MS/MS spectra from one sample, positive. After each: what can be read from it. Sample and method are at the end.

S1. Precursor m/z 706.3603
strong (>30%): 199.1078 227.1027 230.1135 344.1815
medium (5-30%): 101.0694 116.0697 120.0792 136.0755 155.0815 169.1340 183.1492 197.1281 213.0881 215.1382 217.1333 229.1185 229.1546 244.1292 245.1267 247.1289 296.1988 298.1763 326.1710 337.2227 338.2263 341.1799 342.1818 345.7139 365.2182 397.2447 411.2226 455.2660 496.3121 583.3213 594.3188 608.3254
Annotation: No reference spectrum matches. No confident formula. Fragments with one fitting formula: 116.0697 C5H10NO2+, 101.0694 C4H9N2O+. Observed at 6.6 min.

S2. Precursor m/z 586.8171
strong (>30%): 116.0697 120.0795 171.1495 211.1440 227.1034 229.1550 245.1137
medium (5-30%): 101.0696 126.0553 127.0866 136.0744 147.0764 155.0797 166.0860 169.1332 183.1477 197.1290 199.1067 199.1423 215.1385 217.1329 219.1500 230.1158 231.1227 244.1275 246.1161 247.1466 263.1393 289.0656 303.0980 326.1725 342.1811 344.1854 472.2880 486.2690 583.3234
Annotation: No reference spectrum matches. No confident formula. Fragments with one fitting formula: 116.0697 C5H10NO2+, 101.0696 C4H9N2O+. Observed at 6.6 min.

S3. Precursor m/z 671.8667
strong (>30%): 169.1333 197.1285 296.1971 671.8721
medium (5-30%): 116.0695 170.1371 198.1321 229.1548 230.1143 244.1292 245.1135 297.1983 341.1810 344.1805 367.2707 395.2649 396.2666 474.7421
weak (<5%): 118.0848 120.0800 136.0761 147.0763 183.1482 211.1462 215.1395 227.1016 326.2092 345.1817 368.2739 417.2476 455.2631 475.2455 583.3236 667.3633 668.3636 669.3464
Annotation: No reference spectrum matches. No confident formula. Fragments with one fitting formula: 118.0848 C5H12NO2+, 116.0695 C5H10NO2+. Observed at 6.6 min.

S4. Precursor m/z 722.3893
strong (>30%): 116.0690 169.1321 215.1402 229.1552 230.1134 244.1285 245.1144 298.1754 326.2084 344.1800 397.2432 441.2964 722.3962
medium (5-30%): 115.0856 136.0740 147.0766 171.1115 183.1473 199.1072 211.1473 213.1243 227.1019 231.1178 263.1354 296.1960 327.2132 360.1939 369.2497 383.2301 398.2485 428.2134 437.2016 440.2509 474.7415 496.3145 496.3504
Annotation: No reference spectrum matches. No confident formula. Fragments with one fitting formula: 116.0690 C5H10NO2+, 115.0856 C5H11N2O+. Observed at 6.6 min.

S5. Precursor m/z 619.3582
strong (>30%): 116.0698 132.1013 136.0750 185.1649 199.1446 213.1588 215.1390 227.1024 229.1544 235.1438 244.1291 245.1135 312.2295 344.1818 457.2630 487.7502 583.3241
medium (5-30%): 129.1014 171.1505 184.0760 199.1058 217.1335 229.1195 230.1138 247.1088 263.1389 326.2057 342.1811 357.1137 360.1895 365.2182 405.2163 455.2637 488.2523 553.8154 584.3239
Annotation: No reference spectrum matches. No confident formula. Neutral losses: H2O + NH3 to 584.3239. Fragments with one fitting formula: 116.0698 C5H10NO2+. Observed at 6.6 min.

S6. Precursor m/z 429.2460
strong (>30%): 98.0590 [C5H8NO+] 110.0707 [C5H8N3+] 116.0705 [C5H10NO2+] 120.0802 158.0798 [C7H12NO3+] 229.1546 275.1071
medium (5-30%): 112.1119 [C7H14N+] 115.0894 125.0912 130.0641 [C9H8N+] 132.0865 142.0424 149.0234 [C8H5O3+] 151.1244 152.1410 [C10H18N+] 162.0613 173.1260 [C8H17N2O2+] 183.1505 190.0644 [C14H8N+] 195.0745 [C9H11N2O3+] 197.1235 [C5H17N4O4+] 201.1247 209.0896 [C10H13N2O3+] 227.1534 [C15H19N2+] 259.1777 261.1346 [C13H17N4O2+ (loss of C10H16O2)] 263.1167 264.1341 268.1706 [C18H22NO+ (loss of C5H11N3O3)] 283.2021 297.6997 308.1749 [C19H22N3O+ (loss of C4H11NO3)] 318.1810 407.1887 424.6921
Annotation: C23H33N4O4+; most likely C23H32N4O4 as [M+H]+. No structure assigned. This scan alone may not settle the call. Observed at 6.7 min.

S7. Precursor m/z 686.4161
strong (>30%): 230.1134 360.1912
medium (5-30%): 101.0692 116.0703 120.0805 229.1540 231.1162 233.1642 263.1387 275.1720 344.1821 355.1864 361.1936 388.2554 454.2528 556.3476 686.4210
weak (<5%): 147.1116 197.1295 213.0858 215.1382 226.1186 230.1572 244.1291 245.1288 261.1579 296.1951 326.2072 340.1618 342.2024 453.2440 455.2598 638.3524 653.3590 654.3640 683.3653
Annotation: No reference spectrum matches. No confident formula. Fragments with one fitting formula: 116.0703 C5H10NO2+, 101.0692 C4H9N2O+. Observed at 6.7 min.

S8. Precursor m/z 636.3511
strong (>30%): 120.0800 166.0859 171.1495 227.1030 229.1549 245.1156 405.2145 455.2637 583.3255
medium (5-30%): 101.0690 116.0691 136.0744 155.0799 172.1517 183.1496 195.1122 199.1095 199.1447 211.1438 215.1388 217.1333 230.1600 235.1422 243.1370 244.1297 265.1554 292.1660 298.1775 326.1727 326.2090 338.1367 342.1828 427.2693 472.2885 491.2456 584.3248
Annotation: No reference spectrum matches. No confident formula. Fragments with one fitting formula: 116.0691 C5H10NO2+, 101.0690 C4H9N2O+. Observed at 6.7 min.

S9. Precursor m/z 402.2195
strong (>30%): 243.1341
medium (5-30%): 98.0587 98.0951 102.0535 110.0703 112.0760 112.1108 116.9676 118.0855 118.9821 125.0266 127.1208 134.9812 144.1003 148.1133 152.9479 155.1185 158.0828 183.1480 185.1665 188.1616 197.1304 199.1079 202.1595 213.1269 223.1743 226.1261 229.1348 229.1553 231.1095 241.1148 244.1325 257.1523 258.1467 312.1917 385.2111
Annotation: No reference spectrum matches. No confident formula. Fragments with one fitting formula: 155.1185 C8H15N2O+, 127.1208 C7H15N2+, 118.0855 C5H12NO2+, 112.1108 C7H14N+, 102.0535 C4H8NO2+, 98.0951 C6H12N+. Observed at 6.8 min.

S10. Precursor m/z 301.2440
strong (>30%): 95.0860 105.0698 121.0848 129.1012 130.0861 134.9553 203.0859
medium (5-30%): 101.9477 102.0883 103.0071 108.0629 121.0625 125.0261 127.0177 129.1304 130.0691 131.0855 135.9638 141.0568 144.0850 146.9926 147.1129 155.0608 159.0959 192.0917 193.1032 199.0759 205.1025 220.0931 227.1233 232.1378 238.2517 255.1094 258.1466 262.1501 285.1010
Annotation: Ion formula probably C16H33N2O3+. This scan alone may not settle the call. Much of the strong signal is not assigned to this ion. Observed at 6.9 min.

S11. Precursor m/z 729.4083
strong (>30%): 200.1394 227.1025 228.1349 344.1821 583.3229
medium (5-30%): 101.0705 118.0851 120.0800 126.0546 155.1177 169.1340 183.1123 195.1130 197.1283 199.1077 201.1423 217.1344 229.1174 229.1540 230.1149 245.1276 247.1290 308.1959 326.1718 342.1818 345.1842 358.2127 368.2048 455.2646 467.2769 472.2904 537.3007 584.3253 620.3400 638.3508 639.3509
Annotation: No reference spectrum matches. No confident formula. Neutral losses: C3H9NO2 to 638.3508. Fragments with one fitting formula: 118.0851 C5H12NO2+, 101.0705 C4H9N2O+. Observed at 6.9 min.

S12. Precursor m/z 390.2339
strong (>30%): 132.0801 [C9H10N+] 188.1430 [C13H18N+] 277.1549
medium (5-30%): 105.0690 [C8H9+] 120.0800 189.1458 231.1493 [C14H19N2O+ (loss of C7H13NO3)] 245.1650 [C15H21N2O+ (loss of C6H11NO3)] 273.1591 [C16H21N2O2+ (loss of C5H11NO2)] 278.1568 390.2382 [precursor]
weak (<5%): 98.0948 117.0692 118.0859 119.0721 121.0838 130.0644 [C9H8N+] 131.0707 133.0832 136.9731 146.0969 149.0223 159.1042 171.1152 217.1707 232.1503 246.1673
Annotation: Ion formula probably C21H32N3O4+. Observed at 7.0 min.

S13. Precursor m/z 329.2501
strong (>30%): 95.0576 98.0614 105.0706 [C8H9+] 110.0568 112.0874 [C5H10N3+] 114.0880 115.0850 [C5H11N2O+] 116.0693 [C5H10NO2+] 119.0722 120.0785 132.0769 [C4H10N3O2+ (loss of C12H23NO)] 142.1116 144.0415 147.0787 [C10H11O+ (loss of C6H22N4O2)] 158.0904 [C6H12N3O2+ (loss of C10H21NO)] 175.1199 178.0855 [C10H12NO2+ (loss of C6H21N3O)] 179.0903 [C8H11N4O+ (loss of C8H22O2)] 199.0831 227.1033 229.1626 269.0549 270.2065 [C15H28NO3+ (loss of CH5N3)] 312.2315
medium (5-30%): 102.9294 111.0735 126.0129 130.0486 [C5H8NO3+ (loss of C11H25N3)] 133.0815 138.0885 152.9475 185.0683 186.1676 194.9874 231.1127 243.0945
Annotation: C16H33N4O3+; most likely C16H32N4O3 as [M+H]+. No structure assigned. This scan alone may not settle the call. Observed at 7.0 min.

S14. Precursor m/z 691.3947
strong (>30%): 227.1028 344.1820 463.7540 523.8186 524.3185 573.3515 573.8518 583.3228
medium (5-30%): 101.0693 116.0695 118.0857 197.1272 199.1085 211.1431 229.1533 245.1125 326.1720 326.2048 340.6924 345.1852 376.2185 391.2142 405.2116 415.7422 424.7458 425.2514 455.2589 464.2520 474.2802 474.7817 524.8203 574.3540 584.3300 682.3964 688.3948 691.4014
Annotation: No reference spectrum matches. No confident formula. Fragments with one fitting formula: 118.0857 C5H12NO2+, 116.0695 C5H10NO2+, 101.0693 C4H9N2O+. Observed at 7.0 min.

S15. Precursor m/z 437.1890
strong (>30%): 437.1934 [precursor]
medium (5-30%): 303.1210
weak (<5%): 95.0824 102.0525 102.9704 107.9666 114.0363 119.0867 [C9H11+] 129.1046 130.1052 142.0838 147.1146 148.9644 149.0211 149.9628 178.0191 178.0488 196.9488 207.1750 [C14H23O+] 218.0756 222.1281 229.0862 [C14H13O3+] 231.1165 237.0384 243.0194 304.1259 310.0546 315.1450 326.0877 333.1139 355.2695 355.9260 375.1197 389.2507 395.2362 402.0497
Annotation: Ion formula probably C24H30NaO6+. Observed at 9.3 min.
Structure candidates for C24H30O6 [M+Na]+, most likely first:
- Eplerenone, COC(=O)C1CC2=CC(=O)CCC2(C)C23OC2CC2(C)C(CCC24CCC(=O)O4)C13, p=0.25
- Dimethyldibenzylidene sorbitol, Cc1ccc(C2OC3COC(c4ccc(C)c(C)c4)OC3C(C(O)CO)O2)cc1C, p=0.04
- CCc1ccc(C2OC3COC(c4ccc(CC)cc4)OC3C(C(O)CO)O2)cc1, p=0.03
- not listed, p=0.68

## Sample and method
Organism or sample type: Photorhabdus or Xenorhabdus
Mass spectrometer: impact
Preparation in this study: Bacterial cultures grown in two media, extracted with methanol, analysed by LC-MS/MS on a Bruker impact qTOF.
Method: Bruker impact qTOF LC-MS/MS
Extract: methanol
Material: bacterial culture extract
Dataset: PhotoXeno Thai screen
